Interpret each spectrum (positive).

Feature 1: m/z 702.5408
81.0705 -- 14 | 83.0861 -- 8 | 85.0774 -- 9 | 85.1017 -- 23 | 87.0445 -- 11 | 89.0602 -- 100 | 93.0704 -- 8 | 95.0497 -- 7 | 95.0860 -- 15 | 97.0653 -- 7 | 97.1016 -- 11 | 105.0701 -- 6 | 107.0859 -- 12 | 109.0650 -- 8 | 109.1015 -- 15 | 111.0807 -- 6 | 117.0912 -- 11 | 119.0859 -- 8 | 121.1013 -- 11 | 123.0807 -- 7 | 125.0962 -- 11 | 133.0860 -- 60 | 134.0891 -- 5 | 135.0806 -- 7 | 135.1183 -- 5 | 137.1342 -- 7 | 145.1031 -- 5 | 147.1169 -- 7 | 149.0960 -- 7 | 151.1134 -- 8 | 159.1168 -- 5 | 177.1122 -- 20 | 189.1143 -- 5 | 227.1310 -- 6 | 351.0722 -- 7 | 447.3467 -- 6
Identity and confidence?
Low-mass fragments fit 159.1168 C12H15+, 147.1169 C11H15+, 119.0859 C9H11+, 117.0912 C6H13O2+, 111.0807 C7H11O+, 109.1015 C8H13+, 109.0650 C7H9O+, 107.0859 C8H11+, 105.0701 C8H9+, 97.1016 C7H13+, 97.0653 C6H9O+, 95.0860 C7H11+, 95.0497 C6H7O+, 93.0704 C7H9+, 89.0602 C4H9O2+, 87.0445 C4H7O2+, 85.1017 C6H13+, 83.0861 C6H11+, 81.0705 C6H9+. No confident formula. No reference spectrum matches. Observed at 5.8 min.

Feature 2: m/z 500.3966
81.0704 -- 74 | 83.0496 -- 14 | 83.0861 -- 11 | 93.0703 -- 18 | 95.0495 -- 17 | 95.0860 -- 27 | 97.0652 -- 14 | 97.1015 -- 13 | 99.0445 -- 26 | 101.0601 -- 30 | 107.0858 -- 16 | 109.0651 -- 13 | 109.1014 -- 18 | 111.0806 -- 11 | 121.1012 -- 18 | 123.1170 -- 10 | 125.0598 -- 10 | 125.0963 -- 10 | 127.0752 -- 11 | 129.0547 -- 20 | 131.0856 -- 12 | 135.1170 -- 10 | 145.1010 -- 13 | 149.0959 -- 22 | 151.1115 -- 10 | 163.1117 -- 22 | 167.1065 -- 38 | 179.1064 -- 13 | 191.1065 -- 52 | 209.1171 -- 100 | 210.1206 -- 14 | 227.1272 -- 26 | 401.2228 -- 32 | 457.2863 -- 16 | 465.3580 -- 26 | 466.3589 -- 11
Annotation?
Tentative composition C28H54NO6+. This scan alone may not settle the call. (p = 0.69). Observed at 5.9 min.
Peak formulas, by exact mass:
- m/z 81.0704 C6H9+
- m/z 83.0496 C5H7O+
- m/z 83.0861 C6H11+
- m/z 93.0703 C7H9+
- m/z 95.0495 C6H7O+
- m/z 95.0860 C7H11+
- m/z 97.0652 C6H9O+
- m/z 97.1015 C7H13+
- m/z 99.0445 C5H7O2+
- m/z 101.0601 C5H9O2+
- m/z 107.0858 C8H11+
- m/z 109.0651 C7H9O+
- m/z 109.1014 C8H13+
- m/z 111.0806 C7H11O+
- m/z 123.1170 C9H15+
- m/z 125.0598 C7H9O2+
- m/z 127.0752 C7H11O2+
- m/z 129.0547 C6H9O3+
- m/z 131.0856 C10H11+
- m/z 135.1170 C10H15+
- m/z 145.1010 C11H13+
- m/z 151.1115 C10H15O+
- m/z 163.1117 C11H15O+
- m/z 167.1065 C10H15O2+
- m/z 179.1064 C11H15O2+
- m/z 191.1065 C12H15O2+
- m/z 209.1171 C12H17O3+
- m/z 227.1272 C12H19O4+
- m/z 465.3580 C28H49O5+

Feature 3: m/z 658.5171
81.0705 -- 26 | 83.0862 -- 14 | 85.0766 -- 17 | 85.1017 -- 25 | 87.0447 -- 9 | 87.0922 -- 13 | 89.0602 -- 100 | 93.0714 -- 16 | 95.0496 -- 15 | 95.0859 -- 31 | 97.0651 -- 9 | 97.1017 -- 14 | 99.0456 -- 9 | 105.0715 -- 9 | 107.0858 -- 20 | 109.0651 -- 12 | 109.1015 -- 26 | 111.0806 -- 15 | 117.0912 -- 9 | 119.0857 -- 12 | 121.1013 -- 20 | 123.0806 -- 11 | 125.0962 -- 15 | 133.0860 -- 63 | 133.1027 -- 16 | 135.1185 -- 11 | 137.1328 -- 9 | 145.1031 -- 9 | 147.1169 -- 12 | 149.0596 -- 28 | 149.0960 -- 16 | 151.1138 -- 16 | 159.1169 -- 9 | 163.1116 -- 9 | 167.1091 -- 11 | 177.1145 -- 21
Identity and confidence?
Low-mass fragments fit 159.1169 C12H15+, 147.1169 C11H15+, 137.1328 C10H17+, 119.0857 C9H11+, 117.0912 C6H13O2+, 111.0806 C7H11O+, 109.1015 C8H13+, 109.0651 C7H9O+, 107.0858 C8H11+, 97.1017 C7H13+, 97.0651 C6H9O+, 95.0859 C7H11+, 95.0496 C6H7O+, 89.0602 C4H9O2+, 87.0922 C4H11N2+, 87.0447 C4H7O2+, 85.1017 C6H13+, 85.0766 C4H9N2+, 83.0862 C6H11+, 81.0705 C6H9+. No confident formula. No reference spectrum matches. Observed at 5.9 min.

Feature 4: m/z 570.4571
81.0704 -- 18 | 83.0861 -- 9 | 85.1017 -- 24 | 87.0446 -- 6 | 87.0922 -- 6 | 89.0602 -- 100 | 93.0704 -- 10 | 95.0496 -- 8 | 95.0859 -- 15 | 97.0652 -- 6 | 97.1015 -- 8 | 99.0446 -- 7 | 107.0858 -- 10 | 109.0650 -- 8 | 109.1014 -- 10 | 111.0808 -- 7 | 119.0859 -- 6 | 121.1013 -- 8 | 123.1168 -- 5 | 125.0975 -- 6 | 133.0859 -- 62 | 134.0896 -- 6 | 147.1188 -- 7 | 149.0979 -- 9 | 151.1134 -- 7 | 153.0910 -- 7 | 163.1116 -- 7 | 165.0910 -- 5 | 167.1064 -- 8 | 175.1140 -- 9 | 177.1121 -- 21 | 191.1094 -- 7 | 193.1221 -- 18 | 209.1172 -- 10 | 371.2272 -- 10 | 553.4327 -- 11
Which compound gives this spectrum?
Ion C29H64NO9+, likely [M+NH4]+ of C29H60O9; structure open. This scan alone may not settle the call. (p = 0.70). Observed at 5.9 min.
Peak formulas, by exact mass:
- m/z 81.0704 C6H9+
- m/z 83.0861 C6H11+
- m/z 85.1017 C6H13+
- m/z 87.0446 C4H7O2+
- m/z 89.0602 C4H9O2+
- m/z 93.0704 C7H9+
- m/z 95.0496 C6H7O+
- m/z 95.0859 C7H11+
- m/z 97.0652 C6H9O+
- m/z 97.1015 C7H13+
- m/z 99.0446 C5H7O2+
- m/z 107.0858 C8H11+
- m/z 109.0650 C7H9O+
- m/z 109.1014 C8H13+
- m/z 111.0808 C7H11O+
- m/z 119.0859 C9H11+
- m/z 123.1168 C9H15+
- m/z 163.1116 C11H15O+
- m/z 165.0910 C10H13O2+
- m/z 167.1064 C10H15O2+
- m/z 177.1121 C8H17O4+
- m/z 193.1221 C12H17O2+
- m/z 209.1172 C12H17O3+
- m/z 371.2272 C16H35O9+
- m/z 553.4327 C29H61O9+

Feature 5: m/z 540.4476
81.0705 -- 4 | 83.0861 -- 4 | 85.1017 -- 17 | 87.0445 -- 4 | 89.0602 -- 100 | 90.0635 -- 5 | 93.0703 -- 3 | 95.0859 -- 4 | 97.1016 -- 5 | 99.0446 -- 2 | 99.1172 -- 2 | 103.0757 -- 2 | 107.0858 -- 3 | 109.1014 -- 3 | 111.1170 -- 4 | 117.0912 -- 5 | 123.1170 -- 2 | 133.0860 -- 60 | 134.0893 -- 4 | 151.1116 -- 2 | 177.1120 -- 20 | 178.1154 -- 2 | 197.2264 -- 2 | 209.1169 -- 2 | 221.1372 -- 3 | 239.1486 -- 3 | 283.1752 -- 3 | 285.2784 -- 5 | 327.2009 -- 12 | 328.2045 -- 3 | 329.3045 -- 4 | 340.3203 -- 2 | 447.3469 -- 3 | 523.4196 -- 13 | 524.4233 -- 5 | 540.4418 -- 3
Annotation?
[M+NH4]+ of C28H58O8; a weak lead is CCCCCCCCCCCCCCOCCOCCOCCOCCOCCOCCOCCO or something close to it. Likely class: Organooxygen compounds. (p = 0.52). Observed at 5.8 min.
Possible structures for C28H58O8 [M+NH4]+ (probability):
- CCCCCCCCCCCCCCOCCOCCOCCOCCOCCOCCOCCO (0.52)
- not listed (0.48)
Peak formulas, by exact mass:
- m/z 81.0705 C6H9+
- m/z 83.0861 C6H11+
- m/z 85.1017 C6H13+
- m/z 97.1016 C7H13+
- m/z 117.0912 C6H13O2+
- m/z 285.2784 C18H37O2+
- m/z 327.2009 C14H31O8+
- m/z 523.4196 C28H59O8+
- m/z 540.4418 precursor

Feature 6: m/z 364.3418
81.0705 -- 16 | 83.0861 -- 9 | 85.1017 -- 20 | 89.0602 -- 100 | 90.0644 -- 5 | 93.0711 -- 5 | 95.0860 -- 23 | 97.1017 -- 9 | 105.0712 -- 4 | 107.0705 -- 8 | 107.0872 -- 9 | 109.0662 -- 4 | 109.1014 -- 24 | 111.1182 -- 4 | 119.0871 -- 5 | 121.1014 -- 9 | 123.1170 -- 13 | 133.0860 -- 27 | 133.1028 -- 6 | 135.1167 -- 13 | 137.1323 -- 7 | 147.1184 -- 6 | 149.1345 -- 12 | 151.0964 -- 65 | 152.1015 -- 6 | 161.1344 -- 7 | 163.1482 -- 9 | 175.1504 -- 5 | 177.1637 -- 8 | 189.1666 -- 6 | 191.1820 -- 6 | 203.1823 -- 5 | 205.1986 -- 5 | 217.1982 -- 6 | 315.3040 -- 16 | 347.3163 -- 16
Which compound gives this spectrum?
Tentative composition C20H46NO4+. (p = 0.72). Observed at 6.0 min.
Possible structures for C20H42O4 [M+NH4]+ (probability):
- 2-[2-(2-tetradecoxyethoxy)ethoxy]ethanol, CCCCCCCCCCCCCCOCCOCCOCCO (0.44)
- 2-[2-(2-tetradecan-2-yloxyethoxy)ethoxy]ethanol, CCCCCCCCCCCCC(C)OCCOCCOCCO (0.06)
- not listed (0.50)
Peak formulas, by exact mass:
- m/z 81.0705 C6H9+
- m/z 83.0861 C6H11+
- m/z 85.1017 C6H13+
- m/z 95.0860 C7H11+
- m/z 97.1017 C7H13+
- m/z 107.0705 C4H11O3+
- m/z 109.1014 C8H13+
- m/z 123.1170 C9H15+
- m/z 135.1167 C10H15+
- m/z 137.1323 C10H17+
- m/z 151.0964 C6H15O4+
- m/z 163.1482 C12H19+
- m/z 177.1637 C13H21+
- m/z 347.3163 C20H43O4+

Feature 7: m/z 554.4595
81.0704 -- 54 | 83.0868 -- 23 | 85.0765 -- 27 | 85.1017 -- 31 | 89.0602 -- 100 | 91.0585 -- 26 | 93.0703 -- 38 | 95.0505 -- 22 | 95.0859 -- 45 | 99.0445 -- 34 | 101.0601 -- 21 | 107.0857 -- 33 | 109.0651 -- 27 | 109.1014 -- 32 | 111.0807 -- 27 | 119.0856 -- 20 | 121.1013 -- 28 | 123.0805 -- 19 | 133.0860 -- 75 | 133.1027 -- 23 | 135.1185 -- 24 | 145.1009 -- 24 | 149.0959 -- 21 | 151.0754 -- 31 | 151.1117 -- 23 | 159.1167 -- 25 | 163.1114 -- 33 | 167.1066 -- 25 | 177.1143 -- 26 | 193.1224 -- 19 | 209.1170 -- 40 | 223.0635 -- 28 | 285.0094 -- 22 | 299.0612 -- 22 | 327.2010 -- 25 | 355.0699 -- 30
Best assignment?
Tentative composition C29H64NO8+. Likely class: Organooxygen compounds. This scan alone may not settle the call. (p = 0.88). Observed at 5.8 min.
Peak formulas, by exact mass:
- m/z 81.0704 C6H9+
- m/z 85.1017 C6H13+
- m/z 93.0703 C7H9+
- m/z 95.0859 C7H11+
- m/z 99.0445 C5H7O2+
- m/z 101.0601 C5H9O2+
- m/z 107.0857 C8H11+
- m/z 109.0651 C7H9O+
- m/z 109.1014 C8H13+
- m/z 111.0807 C7H11O+
- m/z 119.0856 C9H11+
- m/z 145.1009 C11H13+
- m/z 151.0754 C9H11O2+
- m/z 151.1117 C10H15O+
- m/z 159.1167 C12H15+
- m/z 163.1114 C11H15O+
- m/z 167.1066 C10H15O2+
- m/z 193.1224 C12H17O2+
- m/z 209.1170 C12H17O3+
- m/z 327.2010 C14H31O8+

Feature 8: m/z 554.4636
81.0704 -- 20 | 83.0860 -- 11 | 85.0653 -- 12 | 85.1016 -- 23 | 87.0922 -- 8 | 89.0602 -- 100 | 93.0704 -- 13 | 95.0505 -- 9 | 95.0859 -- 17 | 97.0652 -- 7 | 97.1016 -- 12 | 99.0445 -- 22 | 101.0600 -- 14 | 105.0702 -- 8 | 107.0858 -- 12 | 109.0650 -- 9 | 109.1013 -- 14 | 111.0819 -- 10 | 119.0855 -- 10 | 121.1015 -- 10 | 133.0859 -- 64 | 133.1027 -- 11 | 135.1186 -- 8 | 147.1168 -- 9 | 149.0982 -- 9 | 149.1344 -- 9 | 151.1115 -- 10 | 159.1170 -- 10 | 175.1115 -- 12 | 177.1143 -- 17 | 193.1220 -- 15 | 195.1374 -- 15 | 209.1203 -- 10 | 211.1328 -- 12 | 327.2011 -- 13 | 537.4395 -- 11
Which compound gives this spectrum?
Ion C29H64NO8+, likely [M+NH4]+ of C29H60O8; structure open. This scan alone may not settle the call. (p = 0.79). Observed at 5.9 min.
Peak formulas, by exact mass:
- m/z 81.0704 C6H9+
- m/z 83.0860 C6H11+
- m/z 85.0653 C5H9O+
- m/z 85.1016 C6H13+
- m/z 93.0704 C7H9+
- m/z 95.0859 C7H11+
- m/z 97.0652 C6H9O+
- m/z 97.1016 C7H13+
- m/z 99.0445 C5H7O2+
- m/z 101.0600 C5H9O2+
- m/z 105.0702 C8H9+
- m/z 107.0858 C8H11+
- m/z 109.0650 C7H9O+
- m/z 109.1013 C8H13+
- m/z 119.0855 C9H11+
- m/z 147.1168 C11H15+
- m/z 151.1115 C10H15O+
- m/z 159.1170 C12H15+
- m/z 175.1115 C12H15O+
- m/z 193.1220 C12H17O2+
- m/z 195.1374 C12H19O2+
- m/z 211.1328 C12H19O3+
- m/z 327.2011 C14H31O8+

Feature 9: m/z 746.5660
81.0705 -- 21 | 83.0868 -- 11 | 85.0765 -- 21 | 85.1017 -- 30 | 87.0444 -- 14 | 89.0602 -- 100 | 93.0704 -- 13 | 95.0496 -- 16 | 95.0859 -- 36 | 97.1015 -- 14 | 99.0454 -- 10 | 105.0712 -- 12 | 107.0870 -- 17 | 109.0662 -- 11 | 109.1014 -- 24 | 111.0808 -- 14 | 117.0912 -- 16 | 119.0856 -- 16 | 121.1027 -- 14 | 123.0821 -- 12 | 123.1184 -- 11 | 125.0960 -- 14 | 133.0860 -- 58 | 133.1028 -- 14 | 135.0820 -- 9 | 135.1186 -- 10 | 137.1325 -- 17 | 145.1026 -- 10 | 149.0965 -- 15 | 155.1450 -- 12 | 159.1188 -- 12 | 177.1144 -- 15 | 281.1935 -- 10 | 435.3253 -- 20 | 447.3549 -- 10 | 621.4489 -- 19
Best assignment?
Tentative composition C37H80NO13+. This scan alone may not settle the call. (p = 0.51). Observed at 5.9 min.
Peak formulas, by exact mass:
- m/z 81.0705 C6H9+
- m/z 85.1017 C6H13+
- m/z 87.0444 C4H7O2+
- m/z 89.0602 C4H9O2+
- m/z 93.0704 C7H9+
- m/z 95.0496 C6H7O+
- m/z 95.0859 C7H11+
- m/z 97.1015 C7H13+
- m/z 109.1014 C8H13+
- m/z 111.0808 C7H11O+
- m/z 117.0912 C6H13O2+
- m/z 119.0856 C9H11+
- m/z 137.1325 C10H17+
- m/z 177.1144 C11H15NO+•

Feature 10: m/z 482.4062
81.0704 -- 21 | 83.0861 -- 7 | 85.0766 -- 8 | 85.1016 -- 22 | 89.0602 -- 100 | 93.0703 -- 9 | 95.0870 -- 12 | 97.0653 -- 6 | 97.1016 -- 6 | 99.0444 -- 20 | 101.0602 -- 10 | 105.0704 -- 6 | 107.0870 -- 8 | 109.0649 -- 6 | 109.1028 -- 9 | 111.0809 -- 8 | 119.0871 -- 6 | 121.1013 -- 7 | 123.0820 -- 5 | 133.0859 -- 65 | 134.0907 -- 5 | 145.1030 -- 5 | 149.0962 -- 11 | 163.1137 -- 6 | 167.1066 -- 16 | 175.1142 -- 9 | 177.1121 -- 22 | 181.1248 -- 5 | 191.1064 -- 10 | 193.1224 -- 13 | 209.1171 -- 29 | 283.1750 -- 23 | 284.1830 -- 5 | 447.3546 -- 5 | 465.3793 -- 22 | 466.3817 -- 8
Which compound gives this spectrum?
Ion C25H56NO7+, likely [M+NH4]+ of C25H52O7; structure open. Likely class: Organooxygen compounds. This scan alone may not settle the call. (p = 0.88). Observed at 5.9 min.
Possible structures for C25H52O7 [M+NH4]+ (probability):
- CCCCCCCCCCCCCOCCOCCOCCOCCOCCOCCO (0.29)
- CC(C)CCCCCCCCCCOCCOCCOCCOCCOCCOCCO (0.07)
- not listed (0.64)
Peak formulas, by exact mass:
- m/z 81.0704 C6H9+
- m/z 83.0861 C6H11+
- m/z 85.1016 C6H13+
- m/z 93.0703 C7H9+
- m/z 97.0653 C6H9O+
- m/z 97.1016 C7H13+
- m/z 99.0444 C5H7O2+
- m/z 101.0602 C5H9O2+
- m/z 105.0704 C8H9+
- m/z 109.0649 C7H9O+
- m/z 111.0809 C7H11O+
- m/z 167.1066 C10H15O2+
- m/z 191.1064 C12H15O2+
- m/z 193.1224 C12H17O2+
- m/z 209.1171 C12H17O3+
- m/z 283.1750 C12H27O7+
- m/z 465.3793 C25H53O7+

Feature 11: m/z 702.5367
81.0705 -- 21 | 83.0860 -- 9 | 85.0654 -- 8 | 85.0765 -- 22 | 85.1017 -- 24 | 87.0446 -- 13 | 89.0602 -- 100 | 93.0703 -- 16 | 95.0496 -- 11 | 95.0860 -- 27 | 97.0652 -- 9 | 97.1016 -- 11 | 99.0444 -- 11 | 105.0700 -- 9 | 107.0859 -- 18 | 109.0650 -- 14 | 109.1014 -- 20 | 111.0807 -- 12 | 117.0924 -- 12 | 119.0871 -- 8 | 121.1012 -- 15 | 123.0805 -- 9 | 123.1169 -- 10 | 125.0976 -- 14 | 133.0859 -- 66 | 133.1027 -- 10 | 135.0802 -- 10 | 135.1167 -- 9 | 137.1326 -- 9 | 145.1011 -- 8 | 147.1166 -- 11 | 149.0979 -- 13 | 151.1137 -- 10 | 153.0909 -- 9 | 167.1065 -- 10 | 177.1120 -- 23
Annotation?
Tentative composition C35H76NO12+. (p = 0.58). Observed at 5.9 min.
Peak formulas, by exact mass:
- m/z 81.0705 C6H9+
- m/z 83.0860 C6H11+
- m/z 85.0654 C5H9O+
- m/z 85.1017 C6H13+
- m/z 87.0446 C4H7O2+
- m/z 89.0602 C4H9O2+
- m/z 93.0703 C7H9+
- m/z 95.0496 C6H7O+
- m/z 95.0860 C7H11+
- m/z 97.0652 C6H9O+
- m/z 97.1016 C7H13+
- m/z 99.0444 C5H7O2+
- m/z 105.0700 C8H9+
- m/z 107.0859 C8H11+
- m/z 109.0650 C7H9O+
- m/z 109.1014 C8H13+
- m/z 111.0807 C7H11O+
- m/z 123.1169 C9H15+
- m/z 135.1167 C10H15+
- m/z 137.1326 C10H17+
- m/z 145.1011 C11H13+
- m/z 147.1166 C11H15+
- m/z 167.1065 C10H15O2+
- m/z 177.1120 C8H17O4+

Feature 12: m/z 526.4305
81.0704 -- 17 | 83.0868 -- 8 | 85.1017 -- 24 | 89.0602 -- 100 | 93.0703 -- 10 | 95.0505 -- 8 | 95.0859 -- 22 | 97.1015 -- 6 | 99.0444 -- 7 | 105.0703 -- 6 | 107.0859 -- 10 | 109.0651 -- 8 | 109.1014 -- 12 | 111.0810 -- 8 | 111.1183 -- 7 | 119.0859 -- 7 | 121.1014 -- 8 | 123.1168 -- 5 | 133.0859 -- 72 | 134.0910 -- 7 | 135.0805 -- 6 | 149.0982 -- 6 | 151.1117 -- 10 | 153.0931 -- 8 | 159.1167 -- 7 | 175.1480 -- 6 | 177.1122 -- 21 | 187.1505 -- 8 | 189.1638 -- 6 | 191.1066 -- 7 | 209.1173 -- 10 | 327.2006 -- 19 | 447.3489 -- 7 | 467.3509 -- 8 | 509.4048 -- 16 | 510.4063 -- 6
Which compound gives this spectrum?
Ion C27H60NO8+, likely [M+NH4]+ of C27H56O8; structure open. Likely class: Organooxygen compounds. (p = 0.90). Observed at 5.9 min.
Possible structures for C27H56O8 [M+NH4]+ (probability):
- CCCCCCCCCCCCCOCCOCCOCCOCCOCCOCCOCCO (0.23)
- CC(C)CCCCCCCCCCOCCOCCOCCOCCOCCOCCOCCO (0.08)
- not listed (0.69)
Peak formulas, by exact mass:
- m/z 81.0704 C6H9+
- m/z 85.1017 C6H13+
- m/z 93.0703 C7H9+
- m/z 95.0859 C7H11+
- m/z 97.1015 C7H13+
- m/z 99.0444 C5H7O2+
- m/z 105.0703 C8H9+
- m/z 107.0859 C8H11+
- m/z 109.0651 C7H9O+
- m/z 109.1014 C8H13+
- m/z 111.0810 C7H11O+
- m/z 119.0859 C9H11+
- m/z 123.1168 C9H15+
- m/z 151.1117 C10H15O+
- m/z 159.1167 C12H15+
- m/z 175.1480 C13H19+
- m/z 189.1638 C14H21+
- m/z 191.1066 C12H15O2+
- m/z 209.1173 C12H17O3+
- m/z 327.2006 C14H31O8+
- m/z 509.4048 C27H57O8+

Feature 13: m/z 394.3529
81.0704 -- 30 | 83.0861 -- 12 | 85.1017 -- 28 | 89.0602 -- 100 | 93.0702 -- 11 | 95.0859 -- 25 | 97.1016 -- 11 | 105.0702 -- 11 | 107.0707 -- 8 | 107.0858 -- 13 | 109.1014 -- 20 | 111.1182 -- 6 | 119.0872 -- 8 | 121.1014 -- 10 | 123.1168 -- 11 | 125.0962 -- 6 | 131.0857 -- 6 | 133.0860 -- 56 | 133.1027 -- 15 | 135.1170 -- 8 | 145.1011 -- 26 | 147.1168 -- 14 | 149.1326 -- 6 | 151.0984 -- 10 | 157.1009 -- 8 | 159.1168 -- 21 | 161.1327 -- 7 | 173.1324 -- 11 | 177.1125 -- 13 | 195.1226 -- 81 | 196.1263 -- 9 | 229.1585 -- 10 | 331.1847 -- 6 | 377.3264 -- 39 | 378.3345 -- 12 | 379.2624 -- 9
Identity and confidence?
Tentative composition C21H48NO5+. This scan alone may not settle the call. (p = 0.81). Observed at 5.8 min.
Possible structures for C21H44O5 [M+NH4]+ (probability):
- 2-[2-[2-(2-tridecoxyethoxy)ethoxy]ethoxy]ethanol, CCCCCCCCCCCCCOCCOCCOCCOCCO (0.15)
- not listed (0.85)
Peak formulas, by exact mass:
- m/z 81.0704 C6H9+
- m/z 83.0861 C6H11+
- m/z 85.1017 C6H13+
- m/z 93.0702 C7H9+
- m/z 95.0859 C7H11+
- m/z 97.1016 C7H13+
- m/z 105.0702 C8H9+
- m/z 107.0707 C4H11O3+
- m/z 107.0858 C8H11+
- m/z 109.1014 C8H13+
- m/z 123.1168 C9H15+
- m/z 131.0857 C10H11+
- m/z 135.1170 C10H15+
- m/z 145.1011 C11H13+
- m/z 147.1168 C11H15+
- m/z 149.1326 C11H17+
- m/z 159.1168 C12H15+
- m/z 161.1327 C12H17+
- m/z 173.1324 C13H17+
- m/z 195.1226 C8H19O5+
- m/z 377.3264 C21H45O5+

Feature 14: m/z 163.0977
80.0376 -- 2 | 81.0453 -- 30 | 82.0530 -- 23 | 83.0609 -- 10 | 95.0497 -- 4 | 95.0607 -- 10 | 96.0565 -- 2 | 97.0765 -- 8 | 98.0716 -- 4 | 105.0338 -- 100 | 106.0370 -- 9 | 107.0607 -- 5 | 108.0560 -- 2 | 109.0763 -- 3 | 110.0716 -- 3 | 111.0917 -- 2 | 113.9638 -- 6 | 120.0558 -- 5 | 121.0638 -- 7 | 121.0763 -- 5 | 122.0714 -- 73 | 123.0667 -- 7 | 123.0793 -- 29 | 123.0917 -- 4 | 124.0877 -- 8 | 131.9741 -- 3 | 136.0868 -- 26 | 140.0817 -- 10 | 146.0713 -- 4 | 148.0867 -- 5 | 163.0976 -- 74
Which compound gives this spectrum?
Composition C8H11N4+; not identified further. (p = 1.00). Observed at 5.9 min.
Peak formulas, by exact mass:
- m/z 81.0453 C4H5N2+
- m/z 83.0609 C4H7N2+
- m/z 95.0607 C5H7N2+
- m/z 97.0765 C5H9N2+
- m/z 98.0716 C4H8N3+
- m/z 107.0607 C6H7N2+
- m/z 120.0558 C6H6N3+
- m/z 121.0763 C7H9N2+
- m/z 122.0714 C6H8N3+
- m/z 124.0877 C6H10N3+
- m/z 136.0868 C7H10N3+
- m/z 146.0713 C8H8N3+
- m/z 163.0976 precursor

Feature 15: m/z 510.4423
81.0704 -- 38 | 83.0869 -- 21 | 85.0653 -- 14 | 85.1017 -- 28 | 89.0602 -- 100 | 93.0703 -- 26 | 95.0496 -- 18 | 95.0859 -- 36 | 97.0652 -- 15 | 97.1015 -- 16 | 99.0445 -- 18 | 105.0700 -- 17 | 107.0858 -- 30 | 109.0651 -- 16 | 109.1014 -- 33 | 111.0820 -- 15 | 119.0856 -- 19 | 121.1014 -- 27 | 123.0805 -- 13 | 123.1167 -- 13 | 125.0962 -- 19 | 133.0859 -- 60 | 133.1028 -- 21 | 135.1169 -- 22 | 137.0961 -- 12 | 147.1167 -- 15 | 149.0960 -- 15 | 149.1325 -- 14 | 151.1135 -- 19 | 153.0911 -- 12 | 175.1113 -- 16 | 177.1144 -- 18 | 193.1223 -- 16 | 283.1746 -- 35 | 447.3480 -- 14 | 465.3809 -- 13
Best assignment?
Low-mass fragments fit 149.1325 C11H17+, 147.1167 C11H15+, 137.0961 C9H13O+, 135.1169 C10H15+, 123.1167 C9H15+, 119.0856 C9H11+, 109.1014 C8H13+, 109.0651 C7H9O+, 107.0858 C8H11+, 105.0700 C8H9+, 99.0445 C5H7O2+, 97.1015 C7H13+, 97.0652 C6H9O+, 95.0859 C7H11+, 95.0496 C6H7O+, 93.0703 C7H9+, 89.0602 C4H9O2+, 85.1017 C6H13+, 85.0653 C5H9O+, 81.0704 C6H9+. No confident formula. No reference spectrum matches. Observed at 5.8 min.

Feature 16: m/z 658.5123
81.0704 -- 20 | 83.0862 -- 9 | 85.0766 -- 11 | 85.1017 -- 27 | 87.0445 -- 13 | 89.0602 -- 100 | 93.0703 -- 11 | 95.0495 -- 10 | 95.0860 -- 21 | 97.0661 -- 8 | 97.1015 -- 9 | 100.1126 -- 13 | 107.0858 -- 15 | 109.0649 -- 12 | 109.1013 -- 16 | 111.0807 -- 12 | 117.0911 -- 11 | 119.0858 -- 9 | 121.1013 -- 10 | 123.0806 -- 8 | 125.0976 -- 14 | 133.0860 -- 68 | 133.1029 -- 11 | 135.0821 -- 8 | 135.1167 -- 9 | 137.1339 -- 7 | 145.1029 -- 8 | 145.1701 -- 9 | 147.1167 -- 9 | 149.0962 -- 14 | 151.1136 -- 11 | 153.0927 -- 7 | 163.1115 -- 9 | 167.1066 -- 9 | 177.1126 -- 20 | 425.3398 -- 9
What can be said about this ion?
Tentative composition C33H72NO11+. This scan alone may not settle the call. (p = 0.70). Observed at 6.0 min.
Possible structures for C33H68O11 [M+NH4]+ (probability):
- C13-Alcohol-10-ethoxylate, CCCCCCCCCCCCCOCCOCCOCCOCCOCCOCCOCCOCCOCCOCCO (0.13)
- not listed (0.87)
Peak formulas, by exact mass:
- m/z 81.0704 C6H9+
- m/z 83.0862 C6H11+
- m/z 85.1017 C6H13+
- m/z 87.0445 C4H7O2+
- m/z 89.0602 C4H9O2+
- m/z 93.0703 C7H9+
- m/z 95.0495 C6H7O+
- m/z 95.0860 C7H11+
- m/z 97.1015 C7H13+
- m/z 107.0858 C8H11+
- m/z 109.0649 C7H9O+
- m/z 109.1013 C8H13+
- m/z 111.0807 C7H11O+
- m/z 117.0911 C6H13O2+
- m/z 119.0858 C9H11+
- m/z 135.1167 C10H15+
- m/z 147.1167 C11H15+
- m/z 163.1115 C11H15O+
- m/z 167.1066 C10H15O2+
- m/z 177.1126 C8H17O4+

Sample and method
Listed for the study as a whole: Homo sapiens, environmental samples
MS platform: Orbitrap (Q-Exactive)
Study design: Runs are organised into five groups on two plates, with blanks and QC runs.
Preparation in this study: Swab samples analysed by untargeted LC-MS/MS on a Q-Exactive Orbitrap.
Material: swab
Accession: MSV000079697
